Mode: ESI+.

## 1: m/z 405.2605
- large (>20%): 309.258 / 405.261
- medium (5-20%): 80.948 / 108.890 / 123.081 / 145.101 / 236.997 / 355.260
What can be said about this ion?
Ion formula probably C22H38NaO5+. Another ion of the same compound would help confirm this. Observed at 7.4 min.

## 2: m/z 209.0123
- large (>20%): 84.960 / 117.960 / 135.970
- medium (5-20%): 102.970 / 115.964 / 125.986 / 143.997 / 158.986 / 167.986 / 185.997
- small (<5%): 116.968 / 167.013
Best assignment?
Reads as inorganic or metal-containing ion. Observed at 7.4 min.

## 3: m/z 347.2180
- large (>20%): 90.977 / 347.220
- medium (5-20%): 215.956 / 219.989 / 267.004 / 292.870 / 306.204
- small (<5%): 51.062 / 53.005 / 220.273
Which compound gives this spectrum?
Composition C19H32NaO4+; not identified further. Another ion of the same compound would help confirm this. Observed at 7.6 min.

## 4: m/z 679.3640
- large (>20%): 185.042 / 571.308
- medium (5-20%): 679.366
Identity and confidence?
Ion formula probably C34H56NaO12+. Observed at 8.0 min.
Peak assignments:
- 679.366 = precursor
- 571.308 = C27H48NaO11+
- 185.042 = C6H10NaO5+

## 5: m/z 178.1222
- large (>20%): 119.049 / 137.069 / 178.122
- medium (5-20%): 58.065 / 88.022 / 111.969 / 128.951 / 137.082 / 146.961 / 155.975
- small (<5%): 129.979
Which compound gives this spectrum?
Ion formula probably C11H16NO+. Some main peaks are unassigned, so the spectrum may be mixed. Observed at 8.3 min.

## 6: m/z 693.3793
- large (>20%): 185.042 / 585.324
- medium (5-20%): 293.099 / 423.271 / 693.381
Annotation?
Formula candidates: C35H58NaO12+ 0.48. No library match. Observed at 8.3 min.

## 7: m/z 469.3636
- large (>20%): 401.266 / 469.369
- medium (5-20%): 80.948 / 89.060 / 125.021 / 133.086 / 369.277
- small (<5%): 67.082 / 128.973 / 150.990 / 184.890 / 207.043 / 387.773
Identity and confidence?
Low-mass fragments fit 133.086 C6H13O3+, 89.060 C4H9O2+. No confident formula. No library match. Observed at 8.4 min.

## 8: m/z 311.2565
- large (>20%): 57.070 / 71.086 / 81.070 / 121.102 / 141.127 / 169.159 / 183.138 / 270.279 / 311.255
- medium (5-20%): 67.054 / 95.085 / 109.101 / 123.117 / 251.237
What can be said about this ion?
Likely formula C19H34O3 ([M+H]+, ion C19H35O3+). Observed at 8.5 min.
Peak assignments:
- 311.255 = precursor
- 251.237 = C17H31O+ (loss of C2H4O2)
- 183.138 = C11H19O2+
- 169.159 = C11H21O+
- 141.127 = C9H17O+
- 123.117 = C9H15+
- 121.102 = C9H13+
- 109.101 = C8H13+
- 95.085 = C7H11+
- 81.070 = C6H9+
- 71.086 = C5H11+
- 67.054 = C5H7+
- 57.070 = C4H9+

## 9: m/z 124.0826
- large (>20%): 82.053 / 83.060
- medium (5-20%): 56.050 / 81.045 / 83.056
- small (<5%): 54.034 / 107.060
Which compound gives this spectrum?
No confident formula. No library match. Observed at 11.1 min.

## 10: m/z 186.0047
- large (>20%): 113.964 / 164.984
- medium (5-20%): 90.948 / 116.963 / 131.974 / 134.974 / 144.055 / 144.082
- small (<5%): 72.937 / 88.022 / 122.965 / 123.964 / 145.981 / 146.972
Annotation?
Reads as inorganic or metal-containing ion. Observed at 12.4 min.

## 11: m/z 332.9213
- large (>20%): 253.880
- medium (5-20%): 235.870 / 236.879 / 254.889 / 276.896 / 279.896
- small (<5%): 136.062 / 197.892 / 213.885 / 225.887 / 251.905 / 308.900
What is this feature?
Reads as inorganic or metal-containing ion. Observed at 13.3 min.

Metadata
Organism or sample type: Pan troglodytes
Mass spectrometer: Q Exactive
Material: feces
Method: LC-MS/MS, Q Exactive, DDA
Extract: 50% methanol
Study: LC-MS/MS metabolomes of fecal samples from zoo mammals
Tags: Feces
